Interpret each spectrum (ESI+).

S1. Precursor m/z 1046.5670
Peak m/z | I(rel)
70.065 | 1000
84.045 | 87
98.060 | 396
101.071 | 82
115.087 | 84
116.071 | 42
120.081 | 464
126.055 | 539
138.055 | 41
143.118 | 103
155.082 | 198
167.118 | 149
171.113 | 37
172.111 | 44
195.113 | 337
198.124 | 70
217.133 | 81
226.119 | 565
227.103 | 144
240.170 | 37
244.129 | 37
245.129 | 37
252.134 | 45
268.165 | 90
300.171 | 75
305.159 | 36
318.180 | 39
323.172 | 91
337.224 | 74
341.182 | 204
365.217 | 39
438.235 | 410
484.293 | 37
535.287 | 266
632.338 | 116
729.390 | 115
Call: Fragments with one fitting formula: 167.118 C9H15N2O+, 155.082 C7H11N2O2+, 143.118 C7H15N2O+, 126.055 C6H8NO2+, 120.081 C8H10N+, 115.087 C5H11N2O+, 101.071 C4H9N2O+, 98.060 C5H8NO+, 84.045 C4H6NO+, 70.065 C4H8N+. Commonly read as 120.081 (phenylalanine immonium), 70.065 (proline immonium), though other structures fit. Formula: undetermined. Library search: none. Elutes at 197 s.

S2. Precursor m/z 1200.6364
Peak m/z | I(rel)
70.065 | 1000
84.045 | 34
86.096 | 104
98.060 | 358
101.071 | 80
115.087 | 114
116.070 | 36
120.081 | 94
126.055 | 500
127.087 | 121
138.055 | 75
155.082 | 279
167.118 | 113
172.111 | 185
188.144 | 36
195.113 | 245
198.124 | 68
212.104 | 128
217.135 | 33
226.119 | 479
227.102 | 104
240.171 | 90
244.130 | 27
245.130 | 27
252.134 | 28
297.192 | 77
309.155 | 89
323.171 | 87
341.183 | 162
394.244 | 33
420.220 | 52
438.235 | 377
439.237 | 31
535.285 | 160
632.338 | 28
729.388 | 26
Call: Best ion formula, uncertain: C59H86N13O14+. Estimated probability 0.53. Elutes at 198 s.
Annotated peaks: m/z 70.065 C4H8N+ | m/z 86.096 C5H12N+ | m/z 98.060 C5H8NO+ | m/z 101.071 C4H9N2O+ | m/z 115.087 C5H11N2O+ | m/z 120.081 C8H10N+ | m/z 126.055 C6H8NO2+ | m/z 127.087 C6H11N2O+ | m/z 138.055 C7H8NO2+ | m/z 155.082 C7H11N2O2+ | m/z 167.118 C9H15N2O+ | m/z 172.111 C12H14N+ | m/z 195.113 C10H15N2O2+ | m/z 198.124 C9H16N3O2+ | m/z 212.104 C9H14N3O3+ | m/z 226.119 C10H16N3O3+ | m/z 227.102 C10H15N2O4+ | m/z 240.171 C12H22N3O2+

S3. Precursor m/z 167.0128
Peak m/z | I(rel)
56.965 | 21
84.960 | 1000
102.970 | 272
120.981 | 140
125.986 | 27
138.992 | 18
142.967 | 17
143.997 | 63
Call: Reads as inorganic or metal-containing ion. Estimated probability 0.80. Elutes at 206 s.

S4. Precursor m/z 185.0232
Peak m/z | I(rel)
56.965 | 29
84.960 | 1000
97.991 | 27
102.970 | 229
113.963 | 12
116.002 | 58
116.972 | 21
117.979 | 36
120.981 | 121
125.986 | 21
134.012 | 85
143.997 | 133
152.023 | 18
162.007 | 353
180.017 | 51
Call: Likely calcium adduct ion: CaC5H9N2O3+. Estimated probability 0.93. Elutes at 214 s.

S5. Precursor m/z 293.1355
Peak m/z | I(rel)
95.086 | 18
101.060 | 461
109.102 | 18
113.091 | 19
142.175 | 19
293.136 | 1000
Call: [M+Na]+ of C14H22O5; best candidate, uncertain: 2-[2-[2-(2-phenoxyethoxy)ethoxy]ethoxy]ethanol, OCCOCCOCCOCCOc1ccccc1. Likely class: Phenol ethers. Another ion of the same compound would help confirm this. Estimated probability 0.69. Elutes at 219 s.
Annotated peaks: m/z 101.060 C5H9O2+ loss of C9H13NaO3 | m/z 293.136 C14H22NaO5+ precursor

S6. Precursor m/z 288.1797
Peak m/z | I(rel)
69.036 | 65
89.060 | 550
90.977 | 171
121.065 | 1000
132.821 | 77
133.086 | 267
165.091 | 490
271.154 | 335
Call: Likely 2-[2-[2-(2-phenoxyethoxy)ethoxy]ethoxy]ethanol, OCCOCCOCCOCCOc1ccccc1 (C14H22O5, [M+NH4]+). Likely class: Phenol ethers. Estimated probability 0.74. Elutes at 220 s.
Annotated peaks: m/z 89.060 C4H9O2+ loss of C10H17NO3 | m/z 121.065 C8H9O+ loss of C6H17NO4 | m/z 133.086 C6H13O3+ loss of C8H13NO2 | m/z 271.154 C14H23O5+ loss of NH3
Candidates for C14H22O5 [M+NH4]+, with the chance of each: 2-[2-[2-(2-phenoxyethoxy)ethoxy]ethoxy]ethanol, OCCOCCOCCOCCOc1ccccc1, p=74% | other, p=26%

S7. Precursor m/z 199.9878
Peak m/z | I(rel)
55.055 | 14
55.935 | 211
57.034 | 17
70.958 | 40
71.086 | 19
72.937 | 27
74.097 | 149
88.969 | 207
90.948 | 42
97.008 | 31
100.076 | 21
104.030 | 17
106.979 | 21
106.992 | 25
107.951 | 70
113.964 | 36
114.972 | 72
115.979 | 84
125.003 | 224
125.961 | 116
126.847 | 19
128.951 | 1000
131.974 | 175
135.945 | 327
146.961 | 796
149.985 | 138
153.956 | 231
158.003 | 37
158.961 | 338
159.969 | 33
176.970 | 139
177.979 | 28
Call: Reads as inorganic or metal-containing ion. Estimated probability 0.80. Elutes at 220 s.

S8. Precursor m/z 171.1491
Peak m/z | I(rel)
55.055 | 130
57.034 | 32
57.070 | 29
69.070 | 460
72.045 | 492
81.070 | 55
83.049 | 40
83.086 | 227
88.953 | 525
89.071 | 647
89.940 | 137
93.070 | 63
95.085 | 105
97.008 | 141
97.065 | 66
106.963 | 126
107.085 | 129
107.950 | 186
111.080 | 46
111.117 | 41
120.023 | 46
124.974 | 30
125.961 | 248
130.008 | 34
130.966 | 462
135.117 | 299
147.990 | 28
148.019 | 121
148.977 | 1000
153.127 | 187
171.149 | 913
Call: C9H19N2O+; most likely C9H18N2O as [M+H]+. No structure assigned. Much of the strong signal is not assigned to this ion. Elutes at 221 s.

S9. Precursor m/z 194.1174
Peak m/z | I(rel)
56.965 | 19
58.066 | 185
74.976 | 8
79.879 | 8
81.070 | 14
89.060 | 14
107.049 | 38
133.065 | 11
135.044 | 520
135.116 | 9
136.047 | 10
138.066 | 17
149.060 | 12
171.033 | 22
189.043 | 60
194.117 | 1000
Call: [M]+ of C11H16NO2; best candidate, uncertain: (4-carboxyphenyl)methyl-trimethylazanium, C[N+](C)(C)Cc1ccc(C(=O)O)cc1. Estimated probability 0.56. Elutes at 221 s.
Annotated peaks: m/z 58.066 C3H8N+ loss of C8H8O2 | m/z 107.049 C7H7O+ loss of C4H9NO | m/z 135.044 C8H7O2+ loss of C3H9N | m/z 194.117 C11H16NO2+ precursor
Candidates for C11H16NO2 [M]+, with the chance of each: (4-carboxyphenyl)methyl-trimethylazanium, C[N+](C)(C)Cc1ccc(C(=O)O)cc1, p=56% | (3-carboxyphenyl)methyl-trimethylazanium, C[N+](C)(C)Cc1cccc(C(=O)O)c1, p=6% | other, p=38%

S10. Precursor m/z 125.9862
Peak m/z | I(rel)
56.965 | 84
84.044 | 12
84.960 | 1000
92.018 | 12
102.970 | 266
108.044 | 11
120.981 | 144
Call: Likely calcium adduct ion: CaC3H4NO2+. Estimated probability 0.65. Elutes at 222 s.

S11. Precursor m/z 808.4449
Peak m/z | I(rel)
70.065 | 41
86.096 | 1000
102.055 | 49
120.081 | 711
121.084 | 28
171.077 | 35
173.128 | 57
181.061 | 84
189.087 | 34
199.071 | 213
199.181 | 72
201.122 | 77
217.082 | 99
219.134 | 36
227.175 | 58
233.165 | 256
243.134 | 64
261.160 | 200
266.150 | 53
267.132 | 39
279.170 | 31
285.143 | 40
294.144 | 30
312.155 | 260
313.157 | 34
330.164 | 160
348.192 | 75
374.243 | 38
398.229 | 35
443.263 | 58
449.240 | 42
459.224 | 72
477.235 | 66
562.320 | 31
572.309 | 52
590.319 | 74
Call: C38H62N7O12+; most likely C38H61N7O12 as [M+H]+. No structure assigned. Estimated probability 0.88. Elutes at 223 s.
Annotated peaks: m/z 70.065 C4H8N+ | m/z 86.096 C5H12N+ | m/z 102.055 C4H8NO2+ | m/z 120.081 C8H10N+ | m/z 173.128 C8H17N2O2+ | m/z 181.061 C8H9N2O3+ | m/z 199.071 C8H11N2O4+ | m/z 199.181 C11H23N2O+ | m/z 217.082 C8H13N2O5+ | m/z 227.175 C12H23N2O2+ | m/z 233.165 C14H21N2O+ | m/z 243.134 C11H19N2O4+ | m/z 261.160 C15H21N2O2+ | m/z 266.150 C13H20N3O3+ | m/z 312.155 C14H22N3O5+ | m/z 348.192 C18H26N3O4+

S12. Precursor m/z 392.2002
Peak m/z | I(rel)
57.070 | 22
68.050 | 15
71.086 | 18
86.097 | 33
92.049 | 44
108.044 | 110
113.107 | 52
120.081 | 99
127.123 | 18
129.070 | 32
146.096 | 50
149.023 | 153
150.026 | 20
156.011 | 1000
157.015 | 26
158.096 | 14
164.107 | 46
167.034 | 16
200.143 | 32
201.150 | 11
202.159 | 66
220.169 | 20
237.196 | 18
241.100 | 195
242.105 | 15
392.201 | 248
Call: Likely CC(C)CN(CC(O)C(N)Cc1ccccc1)S(=O)(=O)c1ccc(N)cc1 (C20H29N3O3S, [M+H]+). Likely class: Benzene and substituted derivatives. Estimated probability 0.71. Elutes at 224 s.
Annotated peaks: m/z 92.049 C6H6N+ | m/z 108.044 C6H6NO+ | m/z 113.107 C6H13N2+ | m/z 120.081 C8H10N+ | m/z 146.096 C10H12N+ | m/z 149.023 C8H5O3+ | m/z 156.011 C6H6NO2S+ | m/z 164.107 C10H14NO+ | m/z 202.159 C14H20N+ loss of C6H10N2O3S | m/z 241.100 C11H17N2O2S+ loss of C9H13NO | m/z 392.201 C20H30N3O3S+ precursor
Candidates for C20H29N3O3S [M+H]+, with the chance of each: CC(C)CN(CC(O)C(N)Cc1ccccc1)S(=O)(=O)c1ccc(N)cc1, p=71% | other, p=29%

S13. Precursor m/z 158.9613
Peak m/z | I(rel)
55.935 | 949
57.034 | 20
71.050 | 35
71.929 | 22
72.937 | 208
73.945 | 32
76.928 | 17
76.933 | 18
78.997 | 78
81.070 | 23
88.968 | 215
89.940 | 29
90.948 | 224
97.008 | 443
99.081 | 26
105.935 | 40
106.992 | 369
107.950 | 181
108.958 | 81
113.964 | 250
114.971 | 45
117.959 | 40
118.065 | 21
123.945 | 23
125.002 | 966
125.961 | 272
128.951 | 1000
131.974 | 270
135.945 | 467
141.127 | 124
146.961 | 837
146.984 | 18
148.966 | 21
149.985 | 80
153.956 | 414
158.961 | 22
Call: Reads as inorganic or metal-containing ion. Estimated probability 0.80. Elutes at 226 s.

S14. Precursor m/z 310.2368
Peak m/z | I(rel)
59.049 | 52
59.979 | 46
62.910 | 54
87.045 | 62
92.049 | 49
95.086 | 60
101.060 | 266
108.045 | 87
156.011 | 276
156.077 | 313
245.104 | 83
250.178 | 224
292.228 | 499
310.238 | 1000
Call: Best ion formula, uncertain: C18H32NO3+. A better scan would help confirm this. Estimated probability 0.89. Elutes at 226 s.
Annotated peaks: m/z 59.049 C3H7O+ | m/z 87.045 C4H7O2+ | m/z 92.049 C6H6N+ | m/z 95.086 C7H11+ | m/z 101.060 C5H9O2+ | m/z 108.045 C6H6NO+ | m/z 292.228 C18H30NO2+ loss of H2O | m/z 310.238 C18H32NO3+ precursor

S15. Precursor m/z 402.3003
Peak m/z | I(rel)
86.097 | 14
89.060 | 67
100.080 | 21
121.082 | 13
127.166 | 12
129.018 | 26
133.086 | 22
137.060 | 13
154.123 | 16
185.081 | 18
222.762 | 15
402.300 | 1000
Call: Best ion formula, uncertain: C25H40NO3+. Estimated probability 0.65. Elutes at 228 s.
Annotated peaks: m/z 86.097 C5H12N+ | m/z 137.060 C8H9O2+ | m/z 154.123 C9H16NO+ | m/z 402.300 C25H40NO3+ precursor

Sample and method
Sample origin: Homo sapiens
MS platform: Q Exactive
Preparation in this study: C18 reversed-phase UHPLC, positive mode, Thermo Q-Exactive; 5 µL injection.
Time: 16:00
Method: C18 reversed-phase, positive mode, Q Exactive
Project: SEED - - part 1 Jan 2018
